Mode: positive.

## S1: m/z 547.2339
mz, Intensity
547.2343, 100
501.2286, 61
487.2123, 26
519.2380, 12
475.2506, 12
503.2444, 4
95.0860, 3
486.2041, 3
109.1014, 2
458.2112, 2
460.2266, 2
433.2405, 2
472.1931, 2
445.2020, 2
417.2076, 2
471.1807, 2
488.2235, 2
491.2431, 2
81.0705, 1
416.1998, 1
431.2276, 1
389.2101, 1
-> Ion formula probably C33H31N4O4+. Estimated probability 0.53. Observed at 15.1 min.
Ranked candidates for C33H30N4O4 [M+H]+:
C=Cc1c(C)c2cc3nc(c4c5[nH]c(cc6nc(cc1[nH]2)C(C)=C6CC)c(C)c5C(=O)OC4=O)C(CCC=O)=C3C (in silico): 12%
something else: 88%
Assigned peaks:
95.0860 = C7H11+
475.2506 = C31H31N4O+
487.2123 = C31H27N4O2+
501.2286 = C32H29N4O2+
503.2444 = C32H31N4O2+
547.2343 = C33H31N4O4+ (precursor)

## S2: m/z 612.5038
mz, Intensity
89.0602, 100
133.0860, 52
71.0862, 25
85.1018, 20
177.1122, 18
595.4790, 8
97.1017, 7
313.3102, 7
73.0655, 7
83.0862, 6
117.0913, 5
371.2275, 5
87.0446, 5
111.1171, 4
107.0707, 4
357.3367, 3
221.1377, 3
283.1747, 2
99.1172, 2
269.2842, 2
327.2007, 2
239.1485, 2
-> Tentatively CCCCCCCCCCCCCCCCOCCOCCOCCOCCOCCOCCOCCOCCO or a related isomer (C32H66O9, [M+NH4]+). Estimated probability 0.54. Observed at 15.2 min.
Ranked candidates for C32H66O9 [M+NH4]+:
CCCCCCCCCCCCCCCCOCCOCCOCCOCCOCCOCCOCCOCCO: 54%
something else: 46%
Assigned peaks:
71.0862 = C5H11+
73.0655 = C4H9O+
83.0862 = C6H11+
85.1018 = C6H13+
87.0446 = C4H7O2+
97.1017 = C7H13+
111.1171 = C8H15+
117.0913 = C6H13O2+
313.3102 = C20H41O2+
371.2275 = C16H35O9+
595.4790 = C32H67O9+

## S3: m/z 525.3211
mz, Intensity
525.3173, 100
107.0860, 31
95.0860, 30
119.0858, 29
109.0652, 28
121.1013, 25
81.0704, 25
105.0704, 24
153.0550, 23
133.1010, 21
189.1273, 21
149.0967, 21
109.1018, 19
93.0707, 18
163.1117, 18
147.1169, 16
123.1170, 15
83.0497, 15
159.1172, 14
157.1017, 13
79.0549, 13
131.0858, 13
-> Candidate ion formulas, none certain: C32H45O6+ (95% of fragment height). If C32H45O6+: fragments: 189.1273 C13H17O+, 163.1117 C11H15O+, 159.1172 C12H15+, 157.1017 C12H13+, 153.0550 C8H9O3+, 149.0967 C10H13O+, 147.1169 C11H15+, 133.1010 C10H13+, 131.0858 C10H11+, 123.1170 C9H15+, 121.1013 C9H13+, 119.0858 C9H11+, 109.1018 C8H13+, 109.0652 C7H9O+, 107.0860 C8H11+, 105.0704 C8H9+, 95.0860 C7H11+, 93.0707 C7H9+, 83.0497 C5H7O+, 81.0704 C6H9+, 79.0549 C6H7+. Observed at 15.1 min.

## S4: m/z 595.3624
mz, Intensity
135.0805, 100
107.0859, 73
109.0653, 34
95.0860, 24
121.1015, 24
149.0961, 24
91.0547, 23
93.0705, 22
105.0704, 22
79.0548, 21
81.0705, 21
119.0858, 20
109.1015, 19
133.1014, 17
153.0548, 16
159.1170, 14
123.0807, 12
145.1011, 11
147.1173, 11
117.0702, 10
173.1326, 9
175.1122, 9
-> Ion formula probably C34H52NaO7+. This ion alone may not settle the call. Estimated probability 0.68. Observed at 15.0 min.
Assigned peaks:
79.0548 = C6H7+
81.0705 = C6H9+
91.0547 = C7H7+
93.0705 = C7H9+
95.0860 = C7H11+
105.0704 = C8H9+
107.0859 = C8H11+
109.0653 = C7H9O+
109.1015 = C8H13+
117.0702 = C9H9+
119.0858 = C9H11+
121.1015 = C9H13+
123.0807 = C8H11O+
133.1014 = C10H13+
135.0805 = C9H11O+
145.1011 = C11H13+
147.1173 = C11H15+
149.0961 = C10H13O+
153.0548 = C8H9O3+
159.1170 = C12H15+
173.1326 = C13H17+
175.1122 = C12H15O+

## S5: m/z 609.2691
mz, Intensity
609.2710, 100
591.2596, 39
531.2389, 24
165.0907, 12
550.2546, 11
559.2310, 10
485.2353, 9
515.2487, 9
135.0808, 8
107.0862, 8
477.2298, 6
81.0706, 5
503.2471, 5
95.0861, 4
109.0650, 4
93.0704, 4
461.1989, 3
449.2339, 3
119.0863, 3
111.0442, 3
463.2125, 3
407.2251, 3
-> Ion formula probably C34H41O10+. Estimated probability 0.59. Observed at 15.2 min.
Ranked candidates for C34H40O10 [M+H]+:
Scortechinone R, C=C(C)C(O)Cc1c(O)c2c(c3c1OC(C)C3(C)C)OC13C(=CC4(OC)CC1C(C)(C)OC3(CC=C(C)C(=O)O)C4=O)C2=O: 38%
something else: 62%
Assigned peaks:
81.0706 = C6H9+
93.0704 = C7H9+
95.0861 = C7H11+
107.0862 = C8H11+
109.0650 = C7H9O+
111.0442 = C6H7O2+
119.0863 = C9H11+
135.0808 = C9H11O+
165.0907 = C10H13O2+
449.2339 = C28H33O5+
463.2125 = C28H31O6+
531.2389 = C32H35O7+
591.2596 = C34H39O9+
609.2710 = C34H41O10+ (precursor)

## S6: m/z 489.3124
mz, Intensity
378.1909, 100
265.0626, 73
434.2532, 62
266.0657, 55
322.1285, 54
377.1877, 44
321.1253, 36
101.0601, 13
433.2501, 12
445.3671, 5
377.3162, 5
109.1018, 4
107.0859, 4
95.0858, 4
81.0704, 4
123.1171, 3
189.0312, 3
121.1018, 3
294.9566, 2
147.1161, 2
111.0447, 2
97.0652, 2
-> Neutral losses: C4H8 to 433.2501. Low-mass fragments fit 101.0601 C5H9O2+. Observed at 14.8 min.

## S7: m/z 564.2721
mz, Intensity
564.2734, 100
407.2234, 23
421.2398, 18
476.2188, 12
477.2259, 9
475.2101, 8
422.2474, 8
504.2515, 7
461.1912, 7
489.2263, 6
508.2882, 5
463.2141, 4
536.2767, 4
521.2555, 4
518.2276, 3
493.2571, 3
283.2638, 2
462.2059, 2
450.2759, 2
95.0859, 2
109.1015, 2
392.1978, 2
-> Neutral losses: C2H4O2 to 504.2515. Low-mass fragments fit 109.1015 C8H13+, 95.0859 C7H11+. Observed at 15.0 min.

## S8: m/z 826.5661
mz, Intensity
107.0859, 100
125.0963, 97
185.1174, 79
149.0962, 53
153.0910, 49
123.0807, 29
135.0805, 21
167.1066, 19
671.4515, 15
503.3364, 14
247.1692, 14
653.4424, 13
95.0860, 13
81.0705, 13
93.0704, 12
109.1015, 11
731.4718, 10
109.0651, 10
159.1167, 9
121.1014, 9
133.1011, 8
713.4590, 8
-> Tentatively COC1CC(CC2CCC(C)C(C(C)C(=O)O)O2)OC2(OC(C)(C3CCC(C)(C4OC(C5OC(COC(=O)C(C)C)(OC)C(C)CC5C)CC4C)O3)CC2C)C1C or a related isomer (C45H76O12, [M+NH4]+). Estimated probability 0.51. Observed at 15.1 min.
Ranked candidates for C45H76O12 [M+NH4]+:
COC1CC(CC2CCC(C)C(C(C)C(=O)O)O2)OC2(OC(C)(C3CCC(C)(C4OC(C5OC(COC(=O)C(C)C)(OC)C(C)CC5C)CC4C)O3)CC2C)C1C: 18%
COC(=O)C(C)C1OC(CC2CC(OC)C(C)C3(O2)OC(C)(C2CCC(C)(C4OC(C5OC(O)(COC(=O)C(C)C)C(C)CC5C)CC4C)O2)CC3C)CCC1C (in silico): 3%
something else: 79%
Assigned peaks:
81.0705 = C6H9+
93.0704 = C7H9+
95.0860 = C7H11+
107.0859 = C8H11+
109.0651 = C7H9O+
109.1015 = C8H13+
121.1014 = C9H13+
123.0807 = C8H11O+
125.0963 = C8H13O+
133.1011 = C10H13+
135.0805 = C9H11O+
149.0962 = C10H13O+
153.0910 = C9H13O2+
159.1167 = C12H15+
167.1066 = C10H15O2+
185.1174 = C10H17O3+
247.1692 = C16H23O2+
503.3364 = C30H47O6+

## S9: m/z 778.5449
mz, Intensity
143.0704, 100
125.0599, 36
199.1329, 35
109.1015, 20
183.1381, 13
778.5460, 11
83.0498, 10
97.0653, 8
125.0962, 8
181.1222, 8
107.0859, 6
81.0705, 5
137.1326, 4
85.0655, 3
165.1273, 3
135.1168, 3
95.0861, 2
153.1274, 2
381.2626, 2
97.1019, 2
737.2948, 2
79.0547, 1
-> Ion formula probably C44H76NO10+. Estimated probability 0.51. Observed at 15.0 min.
Assigned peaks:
81.0705 = C6H9+
83.0498 = C5H7O+
97.0653 = C6H9O+
107.0859 = C8H11+
109.1015 = C8H13+
125.0599 = C7H9O2+
125.0962 = C8H13O+
143.0704 = C7H11O3+
181.1222 = C11H17O2+
183.1381 = C11H19O2+
199.1329 = C11H19O3+
778.5460 = C44H76NO10+ (precursor)

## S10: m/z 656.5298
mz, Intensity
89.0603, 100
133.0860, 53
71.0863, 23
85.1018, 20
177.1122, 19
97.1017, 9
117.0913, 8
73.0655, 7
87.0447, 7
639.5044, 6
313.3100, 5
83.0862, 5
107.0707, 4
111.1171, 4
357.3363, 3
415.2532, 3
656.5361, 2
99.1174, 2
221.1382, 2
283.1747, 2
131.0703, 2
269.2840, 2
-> Tentatively CCCCCCCCCCCCCCCCOCCOCCOCCOCCOCCOCCOCCOCCOCCO or a related isomer (C34H70O10, [M+NH4]+). Class: Organooxygen compounds. Estimated probability 0.66. Observed at 15.2 min.
Ranked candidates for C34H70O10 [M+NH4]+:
CCCCCCCCCCCCCCCCOCCOCCOCCOCCOCCOCCOCCOCCOCCO: 66%
something else: 34%
Assigned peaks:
71.0863 = C5H11+
73.0655 = C4H9O+
83.0862 = C6H11+
85.1018 = C6H13+
87.0447 = C4H7O2+
97.1017 = C7H13+
107.0707 = C4H11O3+
117.0913 = C6H13O2+
313.3100 = C20H41O2+
639.5044 = C34H71O10+
656.5361 = C34H74NO10+ (precursor)

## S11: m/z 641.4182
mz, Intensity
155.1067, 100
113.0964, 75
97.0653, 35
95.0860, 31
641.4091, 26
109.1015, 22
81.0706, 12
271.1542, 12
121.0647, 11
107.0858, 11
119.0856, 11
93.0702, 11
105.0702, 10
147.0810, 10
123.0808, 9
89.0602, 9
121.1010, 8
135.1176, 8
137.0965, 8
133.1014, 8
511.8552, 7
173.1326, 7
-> Ion formula probably C42H57O5+. Estimated probability 0.68. Observed at 14.8 min.
Ranked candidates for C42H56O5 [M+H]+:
Crassostreaxanthin A acetate, CC(=O)CC1CC(C)C(C)(CC(=O)C(C)=CC=CC(C)=CC=CC=C(C)C=CC=C(C)C#CC2=C(C)CC(OC(C)=O)CC2(C)C)O1: 60%
something else: 40%
Assigned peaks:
81.0706 = C6H9+
93.0702 = C7H9+
95.0860 = C7H11+
97.0653 = C6H9O+
105.0702 = C8H9+
107.0858 = C8H11+
109.1015 = C8H13+
113.0964 = C7H13O+
119.0856 = C9H11+
121.0647 = C8H9O+
121.1010 = C9H13+
123.0808 = C8H11O+
133.1014 = C10H13+
135.1176 = C10H15+
137.0965 = C9H13O+
147.0810 = C10H11O+
155.1067 = C9H15O2+
173.1326 = C13H17+
271.1542 = C14H23O5+

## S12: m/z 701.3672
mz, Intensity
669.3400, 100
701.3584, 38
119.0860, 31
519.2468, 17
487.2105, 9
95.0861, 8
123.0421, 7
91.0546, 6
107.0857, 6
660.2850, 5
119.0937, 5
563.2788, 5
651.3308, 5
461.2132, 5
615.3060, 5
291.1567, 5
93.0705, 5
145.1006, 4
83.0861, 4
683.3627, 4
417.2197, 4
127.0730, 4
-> Low-mass fragments fit 119.0860 C9H11+, 107.0857 C8H11+, 95.0861 C7H11+, 91.0546 C7H7+. Observed at 14.7 min.

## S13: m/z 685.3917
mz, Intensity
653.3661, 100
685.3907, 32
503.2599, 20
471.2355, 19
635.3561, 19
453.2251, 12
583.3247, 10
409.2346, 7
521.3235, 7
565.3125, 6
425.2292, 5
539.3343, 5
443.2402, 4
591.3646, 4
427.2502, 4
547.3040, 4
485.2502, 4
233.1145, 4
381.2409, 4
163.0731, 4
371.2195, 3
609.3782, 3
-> Neutral losses: CH4O to 653.3661. Observed at 15.1 min.

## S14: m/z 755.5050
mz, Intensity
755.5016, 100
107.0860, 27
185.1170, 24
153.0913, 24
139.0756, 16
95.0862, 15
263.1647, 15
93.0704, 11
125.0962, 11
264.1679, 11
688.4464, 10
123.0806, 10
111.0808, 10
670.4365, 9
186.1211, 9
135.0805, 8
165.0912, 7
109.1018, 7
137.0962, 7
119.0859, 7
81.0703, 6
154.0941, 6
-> Low-mass fragments fit 139.0756 C8H11O2+, 137.0962 C9H13O+, 135.0805 C9H11O+, 125.0962 C8H13O+, 123.0806 C8H11O+, 119.0859 C9H11+, 111.0808 C7H11O+, 109.1018 C8H13+, 107.0860 C8H11+, 95.0862 C7H11+, 93.0704 C7H9+, 81.0703 C6H9+. Candidate ion formulas, none certain: C40H71N2O11+ (86% of fragment height). Observed at 14.9 min.

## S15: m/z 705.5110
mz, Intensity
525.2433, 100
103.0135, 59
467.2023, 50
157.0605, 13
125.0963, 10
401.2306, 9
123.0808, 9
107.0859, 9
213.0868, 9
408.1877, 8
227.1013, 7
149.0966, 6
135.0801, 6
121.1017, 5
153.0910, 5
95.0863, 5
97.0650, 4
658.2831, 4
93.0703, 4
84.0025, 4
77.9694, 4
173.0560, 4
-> Composition C36H74NaO11+; not identified further. This ion alone may not settle the call. Much of the strong signal is not assigned to this ion. Observed at 15.2 min.

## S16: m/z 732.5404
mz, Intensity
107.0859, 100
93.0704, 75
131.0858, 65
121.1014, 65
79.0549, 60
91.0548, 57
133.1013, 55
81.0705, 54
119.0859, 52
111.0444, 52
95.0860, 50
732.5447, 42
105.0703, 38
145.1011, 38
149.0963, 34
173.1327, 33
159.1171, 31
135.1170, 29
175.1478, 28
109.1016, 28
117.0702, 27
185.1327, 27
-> Candidate ion formulas, none certain: C43H74NO8+ (96% of fragment height). Top candidate: [M+H]+ of C43H73NO8. If C43H74NO8+: assigned ions: 185.1327 C14H17+, 175.1478 C13H19+, 173.1327 C13H17+, 159.1171 C12H15+, 149.0963 C10H13O+, 145.1011 C11H13+, 135.1170 C10H15+, 133.1013 C10H13+, 131.0858 C10H11+, 121.1014 C9H13+, 119.0859 C9H11+, 117.0702 C9H9+, 111.0444 C6H7O2+, 109.1016 C8H13+, 107.0859 C8H11+, 105.0703 C8H9+, 95.0860 C7H11+, 93.0704 C7H9+, 91.0548 C7H7+, 81.0705 C6H9+, 79.0549 C6H7+. Observed at 14.9 min.

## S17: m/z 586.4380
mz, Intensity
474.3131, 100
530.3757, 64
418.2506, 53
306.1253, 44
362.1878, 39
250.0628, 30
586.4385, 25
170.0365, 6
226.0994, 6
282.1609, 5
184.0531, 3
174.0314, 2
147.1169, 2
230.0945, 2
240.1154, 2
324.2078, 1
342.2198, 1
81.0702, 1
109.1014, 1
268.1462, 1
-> Likely formula C36H60NO3P ([M+H]+, ion C36H61NO3P+). Estimated probability 0.81. Observed at 15.0 min.
Ranked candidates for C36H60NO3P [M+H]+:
CCCCN(CCCC)P(=O)(Oc1ccc(C(C)(C)C)cc1C(C)(C)C)Oc1ccc(C(C)(C)C)cc1C(C)(C)C (in silico): 11%
CC(C)(C)c1cc(C(C)(C)C)c(OP(N)(=O)Oc2c(C(C)(C)C)cc(C(C)(C)C)cc2C(C)(C)C)c(C(C)(C)C)c1 (in silico): 3%
something else: 86%
Assigned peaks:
250.0628 = C12H13NO3P+
306.1253 = C16H21NO3P+
362.1878 = C20H29NO3P+
418.2506 = C24H37NO3P+
474.3131 = C28H45NO3P+
530.3757 = C32H53NO3P+
586.4385 = C36H61NO3P+ (precursor)

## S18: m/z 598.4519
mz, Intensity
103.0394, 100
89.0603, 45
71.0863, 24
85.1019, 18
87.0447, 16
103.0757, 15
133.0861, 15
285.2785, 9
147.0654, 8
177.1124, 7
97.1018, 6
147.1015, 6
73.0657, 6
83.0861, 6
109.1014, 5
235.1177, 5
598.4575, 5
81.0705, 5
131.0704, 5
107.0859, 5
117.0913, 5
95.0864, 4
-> Tentatively CCCCCCCCCCCCCCOCCOCCOCCOCCOCCOCCOCCOCC(=O)O or a related isomer (C30H60O10, [M+NH4]+). Estimated probability 0.60. Observed at 15.0 min.
Ranked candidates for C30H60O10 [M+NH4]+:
CCCCCCCCCCCCCCOCCOCCOCCOCCOCCOCCOCCOCC(=O)O: 60%
something else: 40%
Assigned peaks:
71.0863 = C5H11+
73.0657 = C4H9O+
81.0705 = C6H9+
83.0861 = C6H11+
85.1019 = C6H13+
87.0447 = C4H7O2+
89.0603 = C4H9O2+
95.0864 = C7H11+
97.1018 = C7H13+
103.0394 = C4H7O3+
103.0757 = C5H11O2+
107.0859 = C8H11+
109.1014 = C8H13+
117.0913 = C6H13O2+
131.0704 = C6H11O3+
133.0861 = C6H13O3+
147.0654 = C6H11O4+
147.1015 = C7H15O3+
177.1124 = C8H17O4+
235.1177 = C10H19O6+
285.2785 = C18H37O2+
598.4575 = C30H64NO10+ (precursor)

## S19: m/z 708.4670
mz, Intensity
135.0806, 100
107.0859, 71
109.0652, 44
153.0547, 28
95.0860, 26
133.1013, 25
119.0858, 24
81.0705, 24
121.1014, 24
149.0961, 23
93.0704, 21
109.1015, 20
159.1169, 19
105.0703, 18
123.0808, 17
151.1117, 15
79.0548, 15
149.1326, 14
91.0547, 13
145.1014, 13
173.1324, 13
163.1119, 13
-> Low-mass fragments fit 173.1324 C13H17+, 163.1119 C11H15O+, 159.1169 C12H15+, 153.0547 C8H9O3+, 151.1117 C10H15O+, 149.1326 C11H17+, 149.0961 C10H13O+, 145.1014 C11H13+, 135.0806 C9H11O+, 133.1013 C10H13+, 123.0808 C8H11O+, 121.1014 C9H13+, 119.0858 C9H11+, 109.1015 C8H13+, 109.0652 C7H9O+, 107.0859 C8H11+, 105.0703 C8H9+, 95.0860 C7H11+, 93.0704 C7H9+, 91.0547 C7H7+, 81.0705 C6H9+, 79.0548 C6H7+. Candidate ion formulas, none certain: C39H66NO10+ (100% of fragment height). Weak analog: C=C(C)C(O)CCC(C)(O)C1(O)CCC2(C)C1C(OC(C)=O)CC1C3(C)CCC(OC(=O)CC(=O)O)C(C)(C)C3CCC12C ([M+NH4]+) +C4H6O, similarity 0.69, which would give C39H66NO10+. Observed at 15.1 min.

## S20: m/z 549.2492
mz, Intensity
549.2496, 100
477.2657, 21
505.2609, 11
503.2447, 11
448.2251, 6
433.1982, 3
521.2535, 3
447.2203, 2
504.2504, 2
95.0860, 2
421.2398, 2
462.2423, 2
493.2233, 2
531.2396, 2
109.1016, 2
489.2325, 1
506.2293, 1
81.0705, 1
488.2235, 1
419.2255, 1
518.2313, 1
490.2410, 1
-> Likely formula C33H32N4O4 ([M+H]+, ion C33H33N4O4+). Estimated probability 0.81. Observed at 14.8 min.
Ranked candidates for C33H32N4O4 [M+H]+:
C=Cc1c(C)c2cc3nc4c5c6nc(cc7[nH]c(cc1[nH]2)c(C)c7CC)C(C)=C6C(=O)OC5(O)C(=O)CCC4C3C: 21%
C=Cc1c(C)c2cc3nc(c4c5[nH]c(cc6nc(cc1[nH]2)C(C)=C6CC)c(C)c5C(=O)OC4=O)C(CCC=O)C3C (in silico): 8%
C=Cc1c(C)c2cc3[nH]c(cc4nc(cc5nc(cc1[nH]2)C(C)=C5CC(=O)O)C(CCC(=O)O)=C4C)c(C)c3C=C: 3%
something else: 68%
Assigned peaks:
81.0705 = C6H9+
95.0860 = C7H11+
109.1016 = C8H13+
421.2398 = C28H29N4+
477.2657 = C31H33N4O+
493.2233 = C30H29N4O3+
503.2447 = C32H31N4O2+
505.2609 = C32H33N4O2+
531.2396 = C33H31N4O3+
549.2496 = C33H33N4O4+ (precursor)

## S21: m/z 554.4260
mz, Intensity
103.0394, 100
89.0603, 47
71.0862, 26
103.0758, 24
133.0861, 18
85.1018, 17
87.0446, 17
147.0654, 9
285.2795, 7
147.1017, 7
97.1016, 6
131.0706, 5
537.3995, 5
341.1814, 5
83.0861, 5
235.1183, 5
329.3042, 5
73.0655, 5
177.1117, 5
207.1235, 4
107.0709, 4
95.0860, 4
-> Likely CCCCCCCCCCCCCCOCCOCCOCCOCCOCCOCCOCC(=O)O or a close isomer (C28H56O9, [M+NH4]+). Estimated probability 0.72. Observed at 15.1 min.
Ranked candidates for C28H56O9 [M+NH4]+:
CCCCCCCCCCCCCCOCCOCCOCCOCCOCCOCCOCC(=O)O: 72%
something else: 28%
Assigned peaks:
71.0862 = C5H11+
73.0655 = C4H9O+
83.0861 = C6H11+
85.1018 = C6H13+
87.0446 = C4H7O2+
89.0603 = C4H9O2+
97.1016 = C7H13+
103.0394 = C4H7O3+
103.0758 = C5H11O2+
131.0706 = C6H11O3+
133.0861 = C6H13O3+
147.0654 = C6H11O4+
147.1017 = C7H15O3+
177.1117 = C8H17O4+
235.1183 = C10H19O6+
285.2795 = C18H37O2+
341.1814 = C14H29O9+
537.3995 = C28H57O9+

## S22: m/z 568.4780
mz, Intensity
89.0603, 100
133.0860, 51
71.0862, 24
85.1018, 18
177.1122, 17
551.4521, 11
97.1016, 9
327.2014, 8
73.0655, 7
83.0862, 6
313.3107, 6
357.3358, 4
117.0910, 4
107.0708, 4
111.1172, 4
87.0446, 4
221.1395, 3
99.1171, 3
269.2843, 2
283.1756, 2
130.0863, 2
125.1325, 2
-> Tentatively CCCCCCCCCCCCCCCCOCCOCCOCCOCCOCCOCCOCCO or a related isomer (C30H62O8, [M+NH4]+). Class: Organooxygen compounds. Estimated probability 0.69. Observed at 15.2 min.
Ranked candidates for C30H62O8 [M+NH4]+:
CCCCCCCCCCCCCCCCOCCOCCOCCOCCOCCOCCOCCO: 69%
something else: 31%
Assigned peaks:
71.0862 = C5H11+
73.0655 = C4H9O+
83.0862 = C6H11+
85.1018 = C6H13+
97.1016 = C7H13+
327.2014 = C14H31O8+
551.4521 = C30H63O8+

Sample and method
Organism listed for the study: Streptomyces
MS platform: Q Exactive
Extract: methanol
Title: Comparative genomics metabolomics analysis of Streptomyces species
Tags: Clavulanic acid, Streptomyces, Microbial metabolomics
